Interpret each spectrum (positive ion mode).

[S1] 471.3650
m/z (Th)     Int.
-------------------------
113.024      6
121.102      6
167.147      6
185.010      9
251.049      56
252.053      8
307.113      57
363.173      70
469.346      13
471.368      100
Small ions: 121.102 C9H13+, 113.024 C5H5O3+. Eluted at 7.9 min.

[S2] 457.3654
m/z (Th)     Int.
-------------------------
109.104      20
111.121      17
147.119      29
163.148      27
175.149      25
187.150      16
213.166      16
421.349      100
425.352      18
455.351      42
Ion formula probably C30H49O3+. A better scan would help confirm this. Estimated probability 0.82. Eluted at 8.0 min.
Assigned peaks: 163.148 = C12H19+; 175.149 = C13H19+; 187.150 = C14H19+; 213.166 = C16H21+; 421.349 = C30H45O+ (loss of 2 H2O)

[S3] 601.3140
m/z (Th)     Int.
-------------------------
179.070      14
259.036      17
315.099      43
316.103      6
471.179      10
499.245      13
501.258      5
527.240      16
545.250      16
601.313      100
Likely formula C28H51O10P ([M+Na]+, ion C28H51NaO10P+). A better scan would help confirm this. Estimated probability 0.79. Eluted at 8.1 min.
Assigned peaks: 471.179 = C20H33NaO9P+; 527.240 = C24H41NaO9P+ (loss of C4H10O); 545.250 = C24H43NaO10P+ (loss of C4H8); 601.313 = C28H51NaO10P+ precursor

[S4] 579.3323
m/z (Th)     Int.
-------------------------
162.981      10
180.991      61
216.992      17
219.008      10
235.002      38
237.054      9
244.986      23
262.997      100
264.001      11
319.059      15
Ion formula probably C28H52O10P+. A better scan would help confirm this. Eluted at 8.1 min.

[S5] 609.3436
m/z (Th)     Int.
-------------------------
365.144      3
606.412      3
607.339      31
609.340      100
Likely siloxane background ion. A better scan would help confirm this. Estimated probability 0.93. Eluted at 8.7 min.

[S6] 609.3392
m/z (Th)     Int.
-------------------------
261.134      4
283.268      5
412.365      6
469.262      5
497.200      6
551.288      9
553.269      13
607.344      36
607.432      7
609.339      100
Likely siloxane background ion. A better scan would help confirm this. Estimated probability 0.93. Eluted at 8.7 min.

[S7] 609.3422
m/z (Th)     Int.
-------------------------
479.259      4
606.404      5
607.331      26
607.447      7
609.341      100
Likely siloxane background ion. A better scan would help confirm this. Estimated probability 0.93. Eluted at 8.8 min.

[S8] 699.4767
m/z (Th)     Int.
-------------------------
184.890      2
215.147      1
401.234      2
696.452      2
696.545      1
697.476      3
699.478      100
Ion formula probably C40H68NaO8+. A better scan would help confirm this. Eluted at 8.9 min.

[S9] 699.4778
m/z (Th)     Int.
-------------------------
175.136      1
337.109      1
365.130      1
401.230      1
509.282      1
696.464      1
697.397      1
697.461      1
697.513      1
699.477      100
Ion formula probably C40H68NaO8+. A better scan would help confirm this. Eluted at 8.9 min.

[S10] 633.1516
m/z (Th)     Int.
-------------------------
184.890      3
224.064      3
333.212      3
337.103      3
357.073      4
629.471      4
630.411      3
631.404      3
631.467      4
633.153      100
Likely siloxane background ion. A better scan would help confirm this. Estimated probability 0.93. Eluted at 9.0 min.

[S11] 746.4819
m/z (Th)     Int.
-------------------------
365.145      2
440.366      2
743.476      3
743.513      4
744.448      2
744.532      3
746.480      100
Ion formula probably C38H64N7O8+. Eluted at 9.0 min.

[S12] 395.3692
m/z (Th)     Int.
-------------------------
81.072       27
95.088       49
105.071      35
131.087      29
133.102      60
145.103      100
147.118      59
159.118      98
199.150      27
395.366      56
Likely formula C29H50O2 ([M+H-2H2O]+, ion C29H47+). Estimated probability 0.90. Eluted at 9.1 min.
Assigned peaks: 105.071 = C8H9+; 131.087 = C10H11+; 133.102 = C10H13+; 145.103 = C11H13+; 147.118 = C11H15+; 159.118 = C12H15+; 199.150 = C15H19+; 395.366 = C29H47+ precursor

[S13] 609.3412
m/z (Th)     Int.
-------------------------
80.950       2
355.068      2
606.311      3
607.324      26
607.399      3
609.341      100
Ion formula probably C34H50NaO8+. Eluted at 9.2 min.

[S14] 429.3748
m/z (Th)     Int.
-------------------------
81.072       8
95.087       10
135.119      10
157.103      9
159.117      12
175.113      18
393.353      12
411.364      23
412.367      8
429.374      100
[M+H]+ of C29H48O2; a weak lead is CCC(CCC(C)C1CCC2C3C(=O)C=C4CC(O)CCC4(C)C3CCC12C)C(C)C or something close to it. Estimated probability 0.51. Eluted at 9.3 min.
Assigned peaks: 95.087 = C7H11+; 135.119 = C10H15+; 157.103 = C12H13+; 159.117 = C12H15+; 175.113 = C12H15O+; 393.353 = C29H45+ (loss of 2 H2O); 411.364 = C29H47O+ (loss of H2O); 429.374 = C29H49O2+ precursor
Ranked candidates for C29H48O2 [M+H]+: CCC(CCC(C)C1CCC2C3C(=O)C=C4CC(O)CCC4(C)C3CCC12C)C(C)C, p=0.35; CCC(CCC(C)C1CCC2C3C(C=O)=C4CC(O)CCC4(C)C3CCC12C)C(C)C, p=0.07; Stigmastane-3,6-dione, CCC(CCC(C)C1CCC2C3CC(=O)C4CC(=O)CCC4(C)C3CCC12C)C(C)C, p=0.05; other, p=0.53

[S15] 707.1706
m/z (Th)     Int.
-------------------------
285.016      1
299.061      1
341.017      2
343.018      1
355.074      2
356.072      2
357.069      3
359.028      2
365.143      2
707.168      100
Likely siloxane background ion. A better scan would help confirm this. Estimated probability 0.92. Eluted at 9.5 min.

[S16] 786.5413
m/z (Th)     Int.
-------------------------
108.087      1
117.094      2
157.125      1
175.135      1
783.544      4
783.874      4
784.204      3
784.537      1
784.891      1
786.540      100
Ion formula probably C44H78NNaO7P+. Another ion of the same compound would help confirm this. Eluted at 9.5 min.

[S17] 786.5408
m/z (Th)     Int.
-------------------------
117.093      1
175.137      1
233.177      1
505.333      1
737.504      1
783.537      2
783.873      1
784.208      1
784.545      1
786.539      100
Ion formula probably C44H78NNaO7P+. Another ion of the same compound would help confirm this. Eluted at 9.5 min.

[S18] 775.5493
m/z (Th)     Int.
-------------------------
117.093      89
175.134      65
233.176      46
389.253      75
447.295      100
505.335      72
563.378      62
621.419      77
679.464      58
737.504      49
No annotation. Eluted at 9.6 min.

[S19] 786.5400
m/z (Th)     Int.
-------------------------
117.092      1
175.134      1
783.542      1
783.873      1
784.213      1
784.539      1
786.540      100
Ion formula probably C44H78NNaO7P+. Another ion of the same compound would help confirm this. Eluted at 9.6 min.

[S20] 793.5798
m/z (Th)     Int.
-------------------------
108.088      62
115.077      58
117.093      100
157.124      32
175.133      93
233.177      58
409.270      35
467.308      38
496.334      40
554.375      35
Not annotated. Eluted at 9.7 min.

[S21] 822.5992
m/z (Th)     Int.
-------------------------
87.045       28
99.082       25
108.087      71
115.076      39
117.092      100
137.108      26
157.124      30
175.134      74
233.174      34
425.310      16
Small ions: 157.124 C9H17O2+, 99.082 C6H11O+, 87.045 C4H7O2+. Eluted at 10.0 min.

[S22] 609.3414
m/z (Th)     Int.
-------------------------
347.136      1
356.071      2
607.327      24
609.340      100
Ion formula probably C34H50NaO8+. A better scan would help confirm this. Eluted at 10.1 min.

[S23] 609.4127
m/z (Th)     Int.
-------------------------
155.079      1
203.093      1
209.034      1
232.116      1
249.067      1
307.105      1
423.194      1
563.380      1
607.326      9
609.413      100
Likely siloxane background ion. A better scan would help confirm this. Estimated probability 0.93. Eluted at 10.5 min.

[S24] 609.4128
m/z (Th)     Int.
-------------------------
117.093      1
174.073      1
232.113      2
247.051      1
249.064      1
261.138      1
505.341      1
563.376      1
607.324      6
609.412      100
Likely siloxane background ion. A better scan would help confirm this. Estimated probability 0.93. Eluted at 10.5 min.

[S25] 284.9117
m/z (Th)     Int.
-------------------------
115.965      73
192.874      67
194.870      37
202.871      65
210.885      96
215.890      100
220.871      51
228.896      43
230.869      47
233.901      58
Likely inorganic or metal-containing ion. Estimated probability 0.80. Eluted at 10.7 min.

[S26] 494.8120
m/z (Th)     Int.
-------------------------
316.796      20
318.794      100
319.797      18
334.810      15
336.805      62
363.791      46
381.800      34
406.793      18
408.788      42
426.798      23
Likely inorganic or metal-containing ion. Estimated probability 0.80. Eluted at 10.7 min.

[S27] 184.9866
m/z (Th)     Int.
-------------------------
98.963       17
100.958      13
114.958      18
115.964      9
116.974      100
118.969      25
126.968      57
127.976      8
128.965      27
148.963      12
Likely inorganic or metal-containing ion. Estimated probability 0.80. Eluted at 10.7 min.

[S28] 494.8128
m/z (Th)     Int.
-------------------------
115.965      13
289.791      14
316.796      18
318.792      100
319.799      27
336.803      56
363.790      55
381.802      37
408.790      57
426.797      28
Likely inorganic or metal-containing ion. Estimated probability 0.80. Eluted at 10.8 min.

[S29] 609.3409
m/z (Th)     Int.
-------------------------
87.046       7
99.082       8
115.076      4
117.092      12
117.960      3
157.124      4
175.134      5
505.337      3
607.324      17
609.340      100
Small ions: 157.124 C9H17O2+, 87.046 C4H7O2+. Eluted at 10.8 min.

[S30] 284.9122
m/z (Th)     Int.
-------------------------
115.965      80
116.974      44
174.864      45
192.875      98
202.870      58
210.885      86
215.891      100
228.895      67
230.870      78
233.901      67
Likely inorganic or metal-containing ion. Estimated probability 0.80. Eluted at 10.8 min.

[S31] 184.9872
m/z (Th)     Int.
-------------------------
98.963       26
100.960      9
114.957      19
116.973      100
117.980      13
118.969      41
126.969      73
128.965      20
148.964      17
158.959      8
Likely inorganic or metal-containing ion. Estimated probability 0.80. Eluted at 10.8 min.

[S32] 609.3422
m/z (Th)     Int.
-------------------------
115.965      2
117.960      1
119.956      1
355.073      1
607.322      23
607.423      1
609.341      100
Ion formula probably C34H50NaO8+. A better scan would help confirm this. Eluted at 11.0 min.

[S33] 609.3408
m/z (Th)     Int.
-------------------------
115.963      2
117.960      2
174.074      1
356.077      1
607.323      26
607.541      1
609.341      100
Ion formula probably C34H50NaO8+. A better scan would help confirm this. Eluted at 11.1 min.

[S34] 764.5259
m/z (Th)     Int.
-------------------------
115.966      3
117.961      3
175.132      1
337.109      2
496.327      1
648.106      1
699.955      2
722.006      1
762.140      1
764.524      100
Ion formula probably C43H75NO8P+. A better scan would help confirm this. Eluted at 11.1 min.

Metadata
Species: Homo sapiens
Acquired on: maXis
Preparation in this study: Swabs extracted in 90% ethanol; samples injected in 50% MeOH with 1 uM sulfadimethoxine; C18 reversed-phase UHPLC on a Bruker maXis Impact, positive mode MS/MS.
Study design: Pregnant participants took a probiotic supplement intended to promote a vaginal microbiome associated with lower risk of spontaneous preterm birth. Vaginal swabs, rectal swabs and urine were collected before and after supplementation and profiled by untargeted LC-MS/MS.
Material: rectal swab
Method: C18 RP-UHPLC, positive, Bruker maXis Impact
Clinical group: pregnant
Treatment: after probiotic supplement
Data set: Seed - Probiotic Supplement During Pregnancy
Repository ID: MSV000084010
